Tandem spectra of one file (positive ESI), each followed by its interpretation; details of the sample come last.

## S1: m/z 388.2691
57.071 14 C4H9+
74.097 100 C4H12N+
81.070 16 C6H9+
95.086 17 C7H11+
104.071 69 C4H10NO2+
107.086 16 C8H11+
121.101 15
203.106 17 C13H15O2+
204.111 15
373.198 22
Ion formula probably C20H38NO6+. (p = 0.87). Elutes at 7.1 min.
Ranked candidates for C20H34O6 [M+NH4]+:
TXB2, CCCCCC(O)C=CC1OC(O)CC(O)C1CC=CCCCC(=O)O, p=0.21
something else, p=0.79

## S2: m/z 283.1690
81.071 43 C6H9+
95.086 59 C7H11+
109.101 100 C8H13+
149.096 53
171.081 64 C12H11O+
197.132 53 C15H17+ (loss of C4H6O2)
225.128 52 C16H17O+ (loss of C3H6O)
239.179 42 C18H23+ (loss of CO2)
241.122 78 C16H17O2+ (loss of C3H6)
283.169 73 precursor
Ion formula probably C19H23O2+. (p = 0.87). Elutes at 7.1 min.

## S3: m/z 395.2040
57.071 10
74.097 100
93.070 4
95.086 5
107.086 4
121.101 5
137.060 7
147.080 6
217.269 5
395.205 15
Low-mass fragments fit 95.086 C7H11+, 74.097 C4H12N+. Elutes at 7.2 min.

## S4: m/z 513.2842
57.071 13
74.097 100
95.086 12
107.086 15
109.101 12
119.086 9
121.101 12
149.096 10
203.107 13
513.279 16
Ion formula probably C30H41O7+. Elutes at 7.2 min.

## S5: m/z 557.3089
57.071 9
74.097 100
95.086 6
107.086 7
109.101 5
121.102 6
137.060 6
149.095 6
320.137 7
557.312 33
Ion formula probably C30H46NaO8+. Another ion of the same compound would help confirm this. Some main peaks are unassigned, so the spectrum may be mixed. Elutes at 7.2 min.

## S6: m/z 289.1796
93.070 54 C7H9+
95.086 57 C7H11+
107.086 63 C8H11+
109.102 56 C8H13+
119.086 46 C9H11+
121.101 56
135.117 53 C10H15+
159.117 53
161.059 100 C10H9O2+
243.210 82
[M+H]+ of C18H24O3; best candidate, uncertain: Estriol, CC12CCC3c4ccc(O)cc4CCC3C1CC(O)C2O. (p = 0.61). Elutes at 7.2 min.
Ranked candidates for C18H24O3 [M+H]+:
Estriol, CC12CCC3c4ccc(O)cc4CCC3C1CC(O)C2O, p=0.61
something else, p=0.39

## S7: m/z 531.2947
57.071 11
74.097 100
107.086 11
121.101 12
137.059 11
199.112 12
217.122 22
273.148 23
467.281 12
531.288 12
Mass differences fit CH2O2 + H2O to 467.281. Low-mass fragments fit 107.086 C8H11+, 74.097 C4H12N+. Elutes at 7.3 min.

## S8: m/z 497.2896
74.097 100
81.070 14 C6H9+
95.086 16 C7H11+
107.086 17 C8H11+
137.060 27 C8H9O2+
147.044 18 C9H7O2+
149.096 14
167.034 16 C8H7O4+
185.096 38 C13H13O+
497.289 16 precursor
Ion formula probably C30H41O6+. Another ion of the same compound would help confirm this. (p = 0.65). Elutes at 7.3 min.

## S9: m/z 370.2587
74.097 100 C4H12N+
81.070 21 C6H9+
95.086 23 C7H11+
107.086 29 C8H11+
121.101 56
163.112 20 C11H15O+
181.122 55 C11H17O2+
211.112 19
267.174 74 C19H23O+
313.180 21
Ion formula probably C20H36NO5+. (p = 0.88). Elutes at 7.3 min.

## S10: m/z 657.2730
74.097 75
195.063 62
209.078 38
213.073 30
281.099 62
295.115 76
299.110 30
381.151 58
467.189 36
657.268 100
Low-mass fragments fit 74.097 C4H12N+. Elutes at 7.3 min.

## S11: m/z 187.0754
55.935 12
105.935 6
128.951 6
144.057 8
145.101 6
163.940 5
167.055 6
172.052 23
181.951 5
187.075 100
The ion is C12H11O2+. Elutes at 7.3 min.

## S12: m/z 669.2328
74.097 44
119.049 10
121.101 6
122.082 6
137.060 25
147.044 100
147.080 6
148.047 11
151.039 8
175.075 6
Low-mass fragments fit 122.082 C4H12NO3+, 74.097 C4H12N+. Elutes at 7.4 min.

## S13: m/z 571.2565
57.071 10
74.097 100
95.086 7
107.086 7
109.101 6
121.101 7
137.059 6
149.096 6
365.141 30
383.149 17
Low-mass fragments fit 109.101 C8H13+, 107.086 C8H11+, 95.086 C7H11+, 74.097 C4H12N+. Elutes at 7.4 min.

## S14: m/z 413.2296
57.071 5 C4H9+
74.097 49
95.086 6 C7H11+
107.086 5 C8H11+
119.086 6 C9H11+
121.102 6
219.976 5
355.188 31 C20H28NaO4+ (loss of C3H6O)
356.192 6
413.231 100 precursor
C23H34NaO5+; most likely C23H34O5 as [M+Na]+. No structure assigned. (p = 0.97). Elutes at 7.4 min.

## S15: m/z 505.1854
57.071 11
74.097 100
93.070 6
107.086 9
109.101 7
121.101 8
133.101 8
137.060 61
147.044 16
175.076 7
Ion formula probably C29H29O8+. Another ion of the same compound would help confirm this. Some main peaks are unassigned, so the spectrum may be mixed. Elutes at 7.4 min.

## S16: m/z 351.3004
57.071 9 C4H9+
74.097 100 C4H12N+
75.100 5
81.070 4 C6H9+
95.086 5 C7H11+
107.086 7 C8H11+
109.101 4 C8H13+
121.101 5
219.173 6
271.205 15
Ion formula probably C21H39N2O2+. Another ion of the same compound would help confirm this. (p = 0.78). Elutes at 7.5 min.

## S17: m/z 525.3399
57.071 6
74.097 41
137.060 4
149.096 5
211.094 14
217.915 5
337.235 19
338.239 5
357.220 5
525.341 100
Ion formula probably C27H50NaO8+. Another ion of the same compound would help confirm this. Elutes at 7.5 min.

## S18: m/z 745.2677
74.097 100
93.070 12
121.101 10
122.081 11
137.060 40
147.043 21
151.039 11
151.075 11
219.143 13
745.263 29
Low-mass fragments fit 122.081 C4H12NO3+, 93.070 C7H9+, 74.097 C4H12N+. Elutes at 7.5 min.

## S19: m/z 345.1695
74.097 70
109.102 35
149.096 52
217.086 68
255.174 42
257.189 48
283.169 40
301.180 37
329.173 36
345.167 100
Mass differences fit CO2 to 301.180. Low-mass fragments fit 109.102 C8H13+. Elutes at 7.6 min.

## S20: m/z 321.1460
57.034 13 C3H5O+
74.097 21
81.070 16 C6H9+
95.086 20 C7H11+
107.086 17 C8H11+
109.102 14 C8H13+
119.086 13 C9H11+
121.101 18
291.101 27
321.146 100 precursor
Ion formula probably C19H22NaO3+. (p = 0.60). Elutes at 7.7 min.

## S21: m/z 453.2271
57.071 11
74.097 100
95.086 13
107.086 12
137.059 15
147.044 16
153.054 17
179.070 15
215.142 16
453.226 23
Ion formula probably C27H33O6+. Elutes at 7.7 min.

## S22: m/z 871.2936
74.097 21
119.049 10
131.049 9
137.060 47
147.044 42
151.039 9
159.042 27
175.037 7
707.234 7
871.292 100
Low-mass fragments fit 137.060 C8H9O2+, 131.049 C9H7O+, 74.097 C4H12N+. Elutes at 7.7 min.

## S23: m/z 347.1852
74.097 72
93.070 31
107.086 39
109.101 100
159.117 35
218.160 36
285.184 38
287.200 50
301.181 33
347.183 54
Mass differences fit CH2O2 to 301.181. Low-mass fragments fit 109.101 C8H13+, 107.086 C8H11+, 93.070 C7H9+, 74.097 C4H12N+. Elutes at 7.7 min.

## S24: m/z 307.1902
71.050 23 C4H7O+
81.070 64 C6H9+
93.070 24 C7H9+
95.086 43 C7H11+
107.086 27 C8H11+
109.065 35 C7H9O+
109.101 26 C8H13+
119.086 30 C9H11+
195.117 69 C15H15+
251.179 100
C18H27O4+; most likely C18H26O4 as [M+H]+. No structure assigned. (p = 0.72). Elutes at 7.7 min.

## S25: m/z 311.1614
107.049 9 C7H7O+
137.060 10 C8H9O2+
147.080 8
159.081 12 C11H11O+
185.071 11
185.096 41 C13H13O+
197.096 8 C14H13O+
211.112 20 C15H15O+
267.174 31
311.162 100 precursor
C18H24NaO3+; most likely C18H24O3 as [M+Na]+. No structure assigned. Another ion of the same compound would help confirm this. (p = 0.84). Elutes at 7.8 min.

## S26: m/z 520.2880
57.071 10 C4H9+
74.097 100 C4H12N+
75.100 4
133.101 2
137.060 14 C8H9O2+
149.096 3
151.039 4
175.075 10 C11H11O2+
Ion formula probably C26H43NNaO8+. Another ion of the same compound would help confirm this. (p = 0.61). Elutes at 7.8 min.

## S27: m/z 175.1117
91.055 29 C7H7+ (loss of C5H8O)
104.071 37
105.070 25 C8H9+ (loss of C4H6O)
119.049 49 C8H7O+ (loss of C4H8)
119.086 35 C9H11+ (loss of C3H4O)
131.086 26
148.097 62
151.938 29
160.052 36
175.112 100 precursor
Ion formula probably C12H15O+. (p = 0.60). Elutes at 7.8 min.

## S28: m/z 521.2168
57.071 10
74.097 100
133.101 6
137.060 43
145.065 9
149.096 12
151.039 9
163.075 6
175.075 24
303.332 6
Low-mass fragments fit 151.039 C8H7O3+, 74.097 C4H12N+. Elutes at 7.9 min.

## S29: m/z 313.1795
107.086 14 C8H11+
147.080 50
161.096 32 C11H13O+
185.096 22 C13H13O+
187.112 28 C13H15O+
211.112 24 C15H15O+
213.127 16 C15H17O+
267.174 44 C19H23O+ (loss of CH2O2)
269.189 40
313.179 100 precursor
C20H25O3+; most likely C20H24O3 as [M+H]+. No structure assigned. (p = 0.86). Elutes at 7.9 min.

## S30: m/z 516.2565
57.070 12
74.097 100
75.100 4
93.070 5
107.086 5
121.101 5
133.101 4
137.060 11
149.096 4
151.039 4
Low-mass fragments fit 107.086 C8H11+, 74.097 C4H12N+, 57.070 C4H9+. Ranked ion formulas (unconfirmed): C26H39NNaO8+ (score 0.23, explains 85%). Elutes at 7.9 min.

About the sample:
Source given for the study: environmental samples
MS platform: Q Exactive HF
Preparation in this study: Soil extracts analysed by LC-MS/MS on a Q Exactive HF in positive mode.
Material: forest soil
Method: positive mode LC-MS/MS, Q Exactive HF
Setting: forest
Dataset: Tuebingen Forest Soil Meta-Metabolome
